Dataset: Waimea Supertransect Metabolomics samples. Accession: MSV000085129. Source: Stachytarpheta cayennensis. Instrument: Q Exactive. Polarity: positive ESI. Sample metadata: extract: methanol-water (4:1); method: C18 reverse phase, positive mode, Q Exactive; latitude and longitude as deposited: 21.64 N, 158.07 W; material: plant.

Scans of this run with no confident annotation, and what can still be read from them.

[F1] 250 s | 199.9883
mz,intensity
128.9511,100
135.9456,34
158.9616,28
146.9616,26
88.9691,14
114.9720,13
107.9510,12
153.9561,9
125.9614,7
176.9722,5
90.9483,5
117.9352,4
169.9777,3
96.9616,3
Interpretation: Likely inorganic or metal-containing ion. (p = 0.80)

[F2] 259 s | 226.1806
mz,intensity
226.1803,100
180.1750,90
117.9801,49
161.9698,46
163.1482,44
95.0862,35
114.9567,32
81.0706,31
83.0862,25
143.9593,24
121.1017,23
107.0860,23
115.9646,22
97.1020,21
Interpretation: Best ion formula, uncertain: C13H24NO2+. (p = 0.81).
Peak formulas, by exact mass: 226.1803 = precursor | 180.1750 = C12H22N+ loss of CH2O2 | 163.1482 = C12H19+ loss of CH5NO2 | 121.1017 = C9H13+ loss of C4H11NO2 | 107.0860 = C8H11+ loss of C5H13NO2 | 97.1020 = C7H13+ loss of C6H11NO2 | 95.0862 = C7H11+ loss of C6H13NO2 | 83.0862 = C6H11+ loss of C7H13NO2 | 81.0706 = C6H9+ loss of C7H15NO2
Ranked candidates for C13H25NO3 [M+H-H2O]+: 13-amino-13-oxotridecanoic acid, NC(=O)CCCCCCCCCCCC(=O)O (in silico) (0.11) | none of these (0.89)

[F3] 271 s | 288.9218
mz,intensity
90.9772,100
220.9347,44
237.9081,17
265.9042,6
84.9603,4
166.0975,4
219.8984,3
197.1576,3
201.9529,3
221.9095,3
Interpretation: Likely inorganic or metal-containing ion. (p = 0.80)

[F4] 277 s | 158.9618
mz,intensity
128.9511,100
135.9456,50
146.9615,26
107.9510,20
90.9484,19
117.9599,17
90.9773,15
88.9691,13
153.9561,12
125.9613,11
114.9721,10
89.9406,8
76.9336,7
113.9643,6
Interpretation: Likely inorganic or metal-containing ion. (p = 0.80)

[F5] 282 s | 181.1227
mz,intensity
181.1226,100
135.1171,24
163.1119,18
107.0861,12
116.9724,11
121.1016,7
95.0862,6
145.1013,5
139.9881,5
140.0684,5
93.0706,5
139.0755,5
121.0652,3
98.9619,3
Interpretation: Likely Dihydroactinidiolide, CC1(C)CCCC2(C)OC(=O)C=C12 (C11H16O2, [M+H]+). (p = 0.88).
Peak formulas, by exact mass: 181.1226 = precursor | 163.1119 = C11H15O+ loss of H2O | 145.1013 = C11H13+ loss of 2 H2O | 139.0755 = C8H11O2+ loss of C3H6 | 135.1171 = C10H15+ loss of CH2O2 | 121.1016 = C9H13+ loss of C2H4O2 | 121.0652 = C8H9O+ loss of C3H8O | 107.0861 = C8H11+ loss of C3H6O2 | 95.0862 = C7H11+ loss of C4H6O2 | 93.0706 = C7H9+ loss of C4H8O2
Ranked candidates for C11H16O2 [M+H]+: Dihydroactinidiolide, CC1(C)CCCC2(C)OC(=O)C=C12 (0.88) | none of these (0.12)

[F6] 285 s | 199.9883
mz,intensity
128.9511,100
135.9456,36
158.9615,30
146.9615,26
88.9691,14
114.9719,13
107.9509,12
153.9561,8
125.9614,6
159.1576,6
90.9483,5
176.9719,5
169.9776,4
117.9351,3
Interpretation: Likely inorganic or metal-containing ion. (p = 0.80)

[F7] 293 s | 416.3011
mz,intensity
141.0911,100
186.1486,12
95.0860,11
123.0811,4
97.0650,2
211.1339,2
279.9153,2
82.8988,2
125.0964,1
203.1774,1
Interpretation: Candidate ion formulas, none certain: C22H42NO6+ (86% of fragment height). If right, neutral C22H41NO6, [M+H]+. Under C22H42NO6+: assigned ions: 186.1486 C10H20NO2+, 141.0911 C8H13O2+, 95.0860 C7H11+. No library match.

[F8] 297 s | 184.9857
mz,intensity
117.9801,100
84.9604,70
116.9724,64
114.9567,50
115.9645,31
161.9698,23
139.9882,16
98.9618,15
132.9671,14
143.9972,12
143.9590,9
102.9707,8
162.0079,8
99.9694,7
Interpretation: Likely inorganic or metal-containing ion. (p = 0.80)
